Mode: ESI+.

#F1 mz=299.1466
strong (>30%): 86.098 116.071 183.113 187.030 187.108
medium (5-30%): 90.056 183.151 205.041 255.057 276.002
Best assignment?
Low-mass fragments fit 116.071 C5H10NO2+. Retention 54 s.

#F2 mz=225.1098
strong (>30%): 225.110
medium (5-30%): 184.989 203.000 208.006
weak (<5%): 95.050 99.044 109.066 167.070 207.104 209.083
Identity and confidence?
Best ion formula, uncertain: C10H18NaO4+. A better scan would help confirm this. Retention 52 s.

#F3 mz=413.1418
strong (>30%): 413.141 [precursor]
medium (5-30%): 250.081 [C11H15NaO5+•] 251.089 [C11H16NaO5+]
weak (<5%): 185.045 [C8H9O5+] 189.052 [C9H10NaO3+] 252.096 383.137
Annotation?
[M+Na]+ of C17H26O10; a weak lead is COc1cc(CC(O)CO)cc(OC)c1OC1OC(CO)C(O)C(O)C1O or something close to it. Retention 53 s.
Chance of each structure for C17H26O10 [M+Na]+: 63% COc1cc(CC(O)CO)cc(OC)c1OC1OC(CO)C(O)C(O)C1O | 37% not listed

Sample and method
Listed for the study as a whole: Homo sapiens, environmental samples
MS platform: Orbitrap (Q-Exactive)
Preparation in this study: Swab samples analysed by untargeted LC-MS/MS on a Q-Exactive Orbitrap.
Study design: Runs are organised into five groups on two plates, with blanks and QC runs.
Material: swab
